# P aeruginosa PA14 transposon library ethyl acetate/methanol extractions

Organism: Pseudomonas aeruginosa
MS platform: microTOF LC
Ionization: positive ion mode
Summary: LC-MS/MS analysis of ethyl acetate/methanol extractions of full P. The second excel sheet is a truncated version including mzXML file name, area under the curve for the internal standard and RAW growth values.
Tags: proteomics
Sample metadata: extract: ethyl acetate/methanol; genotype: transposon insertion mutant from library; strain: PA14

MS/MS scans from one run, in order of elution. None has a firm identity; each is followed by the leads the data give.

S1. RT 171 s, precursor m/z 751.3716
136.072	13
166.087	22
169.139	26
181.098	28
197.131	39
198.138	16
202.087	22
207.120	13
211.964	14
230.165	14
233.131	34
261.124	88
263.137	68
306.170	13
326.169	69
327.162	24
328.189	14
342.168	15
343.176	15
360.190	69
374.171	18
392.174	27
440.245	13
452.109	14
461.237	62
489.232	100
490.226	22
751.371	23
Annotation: Tentative composition C38H51N6O10+. This scan alone may not settle the call.
Peak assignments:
  136.072 C3H10N3O3+
  166.087 C9H12NO2+
  181.098 C9H13N2O2+
  202.087 C12H12NO2+
  230.165 C14H20N3+
  261.124 C14H17N2O3+
  751.371 C38H51N6O10+ (precursor)
Candidates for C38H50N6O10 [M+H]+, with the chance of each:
  49% CC(C)C(NC(=O)C1CCCN1C(=O)C(N)Cc1ccc(O)cc1)C(=O)NC(CCC(=O)O)C(=O)N1CCCC1C(=O)NC(Cc1ccccc1)C(=O)O
  51% none of these

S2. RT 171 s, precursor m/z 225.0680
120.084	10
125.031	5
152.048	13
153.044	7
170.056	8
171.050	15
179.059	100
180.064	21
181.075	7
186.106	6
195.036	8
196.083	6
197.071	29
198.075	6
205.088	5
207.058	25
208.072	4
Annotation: [M+H]+ of C13H8N2O2, probably phenazine-1-carboxylic acid, O=C(O)c1cccc2nc3ccccc3nc12. This scan alone may not settle the call.
Peak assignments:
  152.048 C11H6N+ (C2H3NO2 lost)
  179.059 C12H7N2+ (CH2O2 lost)
  181.075 C12H9N2+ (CO2 lost)
  197.071 C12H9N2O+ (CO lost)
Candidates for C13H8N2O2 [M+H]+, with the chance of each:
  75% phenazine-1-carboxylic acid, O=C(O)c1cccc2nc3ccccc3nc12
  25% none of these

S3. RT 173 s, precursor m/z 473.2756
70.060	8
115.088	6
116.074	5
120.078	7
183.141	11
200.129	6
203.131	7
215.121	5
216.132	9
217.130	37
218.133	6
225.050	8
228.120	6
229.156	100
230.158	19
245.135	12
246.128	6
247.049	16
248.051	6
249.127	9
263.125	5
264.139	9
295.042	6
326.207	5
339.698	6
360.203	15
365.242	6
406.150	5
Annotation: Likely formula C25H36N4O5 ([M+H]+, ion C25H37N4O5+). Class: Polypeptides. This scan alone may not settle the call.
Peak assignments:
  115.088 C5H11N2O+
  120.078 C3H10N3O2+
  200.129 C10H18NO3+
  216.132 C9H18N3O3+
  217.130 C8H17N4O3+
  225.050 C9H9N2O5+
  245.135 C19H17+
  246.128 C18H16N+
  249.127 C18H17O+
  264.139 C18H18NO+
  326.207 C16H28N3O4+
  365.242 C20H33N2O4+
Candidates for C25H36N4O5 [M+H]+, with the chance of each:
  15% CCC(C)C(NC(=O)C1CCCN1C(=O)C(Cc1ccccc1)NC(=O)C1CCCN1)C(=O)O (in silico)
  3% CC(C)CC(NC(=O)C1CCCN1C(=O)C(Cc1ccccc1)NC(=O)C1CCCN1)C(=O)O (in silico)
  82% none of these

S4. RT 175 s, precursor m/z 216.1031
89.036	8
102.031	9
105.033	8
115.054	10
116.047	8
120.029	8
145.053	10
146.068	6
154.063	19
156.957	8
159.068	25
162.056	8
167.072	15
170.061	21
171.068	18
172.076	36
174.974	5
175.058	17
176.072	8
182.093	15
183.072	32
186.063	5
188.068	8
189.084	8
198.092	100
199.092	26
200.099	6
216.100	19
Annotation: Likely formula C13H13NO2 ([M+H]+, ion C13H14NO2+).
Peak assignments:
  105.033 C7H5O+
  115.054 C9H7+
  154.063 C11H8N+ (C2H6O2 lost)
  162.056 C9H8NO2+ (C4H6 lost)
  170.061 C11H8NO+ (C2H6O lost)
  172.076 C11H10NO+ (C2H4O lost)
  176.072 C10H10NO2+ (C3H4 lost)
  198.092 C13H12NO+ (H2O lost)
  216.100 C13H14NO2+ (precursor)

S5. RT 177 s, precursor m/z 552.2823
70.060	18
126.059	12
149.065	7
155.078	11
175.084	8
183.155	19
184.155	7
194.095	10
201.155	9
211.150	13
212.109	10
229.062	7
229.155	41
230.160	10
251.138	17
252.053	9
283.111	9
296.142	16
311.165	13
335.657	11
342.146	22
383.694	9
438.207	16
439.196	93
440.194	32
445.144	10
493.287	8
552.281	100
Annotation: Tentatively CCC(C)C(NC(=O)C1CCCN1C(=O)CNC(=O)C1CCCN1C(=O)C(N)Cc1ccccc1)C(=O)O or a related isomer (C27H39N5O6, [M+Na]+). Class: Polypeptides. This ion alone may not settle the call.
Peak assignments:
  211.150 C16H19+
  552.281 C27H39N5NaO6+ (precursor)

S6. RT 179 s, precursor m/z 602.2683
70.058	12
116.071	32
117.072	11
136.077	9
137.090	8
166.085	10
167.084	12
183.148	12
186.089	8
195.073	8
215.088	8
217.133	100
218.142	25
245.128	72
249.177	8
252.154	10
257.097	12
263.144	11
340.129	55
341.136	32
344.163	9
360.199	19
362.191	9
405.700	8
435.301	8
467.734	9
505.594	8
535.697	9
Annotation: Likely formula C29H39N5O7S ([M+H]+, ion C29H40N5O7S+). This scan alone may not settle the call.
Peak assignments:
  116.071 C5H10NO2+
  136.077 C8H10NO+
  166.085 C9H12NO2+
  195.073 C4H11N4O5+
  217.133 C13H17N2O+
  245.128 C14H17N2O2+
  249.177 C10H25N4OS+
Candidates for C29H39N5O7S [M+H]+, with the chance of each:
  18% CSCCC(NC(=O)C1CCC(=O)N1)C(=O)N1CCCC1C(=O)NC(Cc1ccccc1)C(=O)N1CCCC1C(=O)O (in silico)
  82% none of these

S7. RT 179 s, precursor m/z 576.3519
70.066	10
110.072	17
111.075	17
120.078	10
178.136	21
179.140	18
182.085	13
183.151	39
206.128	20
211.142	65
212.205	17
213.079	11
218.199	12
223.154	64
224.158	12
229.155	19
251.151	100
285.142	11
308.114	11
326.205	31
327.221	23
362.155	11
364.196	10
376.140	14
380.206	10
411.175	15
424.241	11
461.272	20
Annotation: Tentative composition C28H46N7O6+.
Peak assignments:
  70.066 C4H8N+
  110.072 C5H8N3+
  120.078 C3H10N3O2+
  179.140 C7H19N2O3+
  183.151 C10H19N2O+
  206.128 C11H16N3O+
  229.155 C11H21N2O3+
  362.155 C15H20N7O4+
  376.140 C15H18N7O5+
  424.241 C21H34N3O6+
  461.272 C24H37N4O5+
Candidates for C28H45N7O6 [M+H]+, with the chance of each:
  15% CC(C)CC(NC(=O)C1CCCN1C(=O)C(CC(C)C)NC(=O)C(N)Cc1cnc[nH]1)C(=O)N1CCCC1C(=O)O
  8% CC(C)CC(N)C(=O)NC(Cc1cnc[nH]1)C(=O)N1CCCC1C(=O)NC(CC(C)C)C(=O)N1CCCC1C(=O)O (in silico)
  77% none of these

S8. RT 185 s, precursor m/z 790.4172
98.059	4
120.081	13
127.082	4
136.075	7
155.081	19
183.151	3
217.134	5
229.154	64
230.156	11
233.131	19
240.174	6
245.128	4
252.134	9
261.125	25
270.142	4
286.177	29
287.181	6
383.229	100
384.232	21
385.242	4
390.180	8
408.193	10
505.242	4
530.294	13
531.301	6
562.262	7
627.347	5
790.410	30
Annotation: Tentative composition C41H56N7O9+. This scan alone may not settle the call.
Peak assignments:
  120.081 C8H10N+
  136.075 C8H10NO+
  155.081 C7H11N2O2+
  217.134 C13H17N2O+
  229.154 C11H21N2O3+
  240.174 C17H22N+
  245.128 C14H17N2O2+
  252.134 C12H18N3O3+
  790.410 C41H56N7O9+ (precursor)
Candidates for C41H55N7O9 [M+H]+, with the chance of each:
  42% CCC(C)C(NC(=O)C1CCCN1C(=O)CNC(=O)C1CCCN1C(=O)C(Cc1ccccc1)NC(=O)C1CCCN1C(=O)C(N)Cc1ccc(O)cc1)C(=O)O
  58% none of these

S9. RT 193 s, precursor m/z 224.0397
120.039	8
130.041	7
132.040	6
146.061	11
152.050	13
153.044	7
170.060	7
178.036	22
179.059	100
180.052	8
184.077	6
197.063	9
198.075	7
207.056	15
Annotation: [M+H]+ of C10H9NO3S, probably Dihydroaeruginoic acid, O=C(O)C1CSC(c2ccccc2O)=N1.
Peak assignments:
  146.061 C9H8NO+ (CH2O2S lost)
Candidates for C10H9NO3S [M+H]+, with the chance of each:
  76% Dihydroaeruginoic acid, O=C(O)C1CSC(c2ccccc2O)=N1
  24% none of these

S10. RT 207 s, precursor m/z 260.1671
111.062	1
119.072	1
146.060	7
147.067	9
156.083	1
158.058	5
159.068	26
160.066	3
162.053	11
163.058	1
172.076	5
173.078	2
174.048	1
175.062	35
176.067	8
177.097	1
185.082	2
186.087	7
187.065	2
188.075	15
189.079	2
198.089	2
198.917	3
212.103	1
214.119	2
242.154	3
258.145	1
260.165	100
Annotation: Likely calcium adduct ion: CaC15H26N+.

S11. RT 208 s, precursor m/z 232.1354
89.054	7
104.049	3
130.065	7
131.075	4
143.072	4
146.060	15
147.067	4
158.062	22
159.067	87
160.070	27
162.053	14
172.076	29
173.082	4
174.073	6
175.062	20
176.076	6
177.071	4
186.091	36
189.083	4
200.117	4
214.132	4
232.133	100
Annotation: [M+H]+ of C14H17NO2; best candidate, uncertain: 1-hydroxy-2-pentylquinolin-4-one, CCCCCc1cc(=O)c2ccccc2n1O.
Peak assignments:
  130.065 C9H8N+
  146.060 C9H8NO+ (C5H10O lost)
  158.062 C10H8NO+ (C4H10O lost)
  162.053 C9H8NO2+ (C5H10 lost)
  172.076 C11H10NO+ (C3H8O lost)
  186.091 C12H12NO+ (C2H6O lost)
  232.133 C14H18NO2+ (precursor)
Candidates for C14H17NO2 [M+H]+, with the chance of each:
  56% 1-hydroxy-2-pentylquinolin-4-one, CCCCCc1cc(=O)c2ccccc2n1O
  44% none of these

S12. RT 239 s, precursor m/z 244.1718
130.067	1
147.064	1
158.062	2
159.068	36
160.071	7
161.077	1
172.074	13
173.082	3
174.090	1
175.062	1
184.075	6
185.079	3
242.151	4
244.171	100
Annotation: [M+H]+ of C16H21NO, probably HHQ, CCCCCCCc1cc(=O)c2ccccc2[nH]1. Class: Quinolines and derivatives. This scan alone may not settle the call.
Peak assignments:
  172.074 C11H10NO+ (C5H12 lost)
  244.171 C16H22NO+ (precursor)
Candidates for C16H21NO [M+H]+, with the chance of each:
  88% HHQ, CCCCCCCc1cc(=O)c2ccccc2[nH]1
  12% none of these

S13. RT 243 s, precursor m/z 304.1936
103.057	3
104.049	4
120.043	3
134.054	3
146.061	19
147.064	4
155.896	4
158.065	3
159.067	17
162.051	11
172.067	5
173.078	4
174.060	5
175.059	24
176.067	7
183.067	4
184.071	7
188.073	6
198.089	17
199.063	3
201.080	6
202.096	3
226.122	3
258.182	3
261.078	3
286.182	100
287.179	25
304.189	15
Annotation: Tentative composition C18H26NO3+.
Peak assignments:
  104.049 C7H6N+
  146.061 C9H8NO+
  188.073 C11H10NO2+
  286.182 C18H24NO2+ (H2O lost)
  304.189 C18H26NO3+ (precursor)

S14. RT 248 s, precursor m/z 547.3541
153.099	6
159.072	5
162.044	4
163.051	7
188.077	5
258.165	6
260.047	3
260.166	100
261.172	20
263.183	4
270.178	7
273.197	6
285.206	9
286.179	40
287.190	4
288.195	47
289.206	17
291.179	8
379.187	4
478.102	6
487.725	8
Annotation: Likely formula C17H23NO2 ([2M+H]+, ion C34H47N2O4+). This ion alone may not settle the call.
Peak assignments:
  163.051 C8H7N2O2+
  260.166 C16H22NO2+
  273.197 C17H25N2O+
  285.206 C16H29O4+
  286.179 C18H24NO2+
  288.195 C18H26NO2+
  379.187 C24H27O4+

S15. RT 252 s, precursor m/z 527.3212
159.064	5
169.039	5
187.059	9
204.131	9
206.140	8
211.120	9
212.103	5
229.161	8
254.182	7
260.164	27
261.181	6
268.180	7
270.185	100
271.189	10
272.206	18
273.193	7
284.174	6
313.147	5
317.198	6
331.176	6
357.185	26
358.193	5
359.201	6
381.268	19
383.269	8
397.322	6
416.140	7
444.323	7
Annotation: Tentatively Rha-C10-C10, CCCCCCCC(CC(=O)O)OC(=O)CC(CCCCCCC)OC1OC(C)C(O)C(O)C1O or a related isomer (C26H48O9, [M+Na]+). This scan alone may not settle the call.
Peak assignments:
  229.161 C16H21O+
  261.181 C15H26NaO2+
  313.147 C12H25O9+
  317.198 C16H29O6+
  357.185 C16H30NaO7+
  359.201 C16H32NaO7+
Candidates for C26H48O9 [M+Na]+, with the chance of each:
  54% Rha-C10-C10, CCCCCCCC(CC(=O)O)OC(=O)CC(CCCCCCC)OC1OC(C)C(O)C(O)C1O
  46% none of these

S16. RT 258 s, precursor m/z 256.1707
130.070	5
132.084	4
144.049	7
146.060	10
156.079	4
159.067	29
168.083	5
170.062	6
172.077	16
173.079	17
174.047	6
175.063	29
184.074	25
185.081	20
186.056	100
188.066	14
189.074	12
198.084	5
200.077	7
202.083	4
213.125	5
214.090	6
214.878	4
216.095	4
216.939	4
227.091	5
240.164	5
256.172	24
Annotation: The ion is C17H22NO+. This scan alone may not settle the call. Some main peaks are unassigned, so the spectrum may be mixed.

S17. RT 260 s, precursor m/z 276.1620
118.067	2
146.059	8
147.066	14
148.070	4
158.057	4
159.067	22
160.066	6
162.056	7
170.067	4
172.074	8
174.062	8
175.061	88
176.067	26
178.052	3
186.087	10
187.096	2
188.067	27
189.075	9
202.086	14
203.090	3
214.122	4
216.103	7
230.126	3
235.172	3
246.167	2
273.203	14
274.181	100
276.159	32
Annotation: Tentative composition C16H22NO3+. This scan alone may not settle the call.

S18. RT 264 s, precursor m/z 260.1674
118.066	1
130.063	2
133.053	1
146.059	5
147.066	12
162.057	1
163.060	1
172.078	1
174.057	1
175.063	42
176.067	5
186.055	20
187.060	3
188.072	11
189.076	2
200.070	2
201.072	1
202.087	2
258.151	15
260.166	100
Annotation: Likely formula C16H21NO2 ([M+H]+, ion C16H22NO2+).
Peak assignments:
  146.059 C9H8NO+
  188.072 C11H10NO2+ (C5H12 lost)
  202.087 C12H12NO2+ (C4H10 lost)
  260.166 C16H22NO2+ (precursor)
Candidates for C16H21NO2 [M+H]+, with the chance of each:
  38% 2-heptyl-3-hydroxy-4(1H)-Quinolone, CCCCCCCc1nc2ccccc2c(O)c1O
  62% none of these

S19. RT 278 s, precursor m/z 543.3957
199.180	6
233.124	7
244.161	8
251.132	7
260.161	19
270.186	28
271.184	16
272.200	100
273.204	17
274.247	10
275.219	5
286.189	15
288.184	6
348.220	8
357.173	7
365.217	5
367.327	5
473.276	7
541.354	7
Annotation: Tentative composition C36H51N2O2+.
Peak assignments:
  199.180 C11H23N2O+
  260.161 C16H22NO2+
  270.186 C18H24NO+
  272.200 C18H26NO+
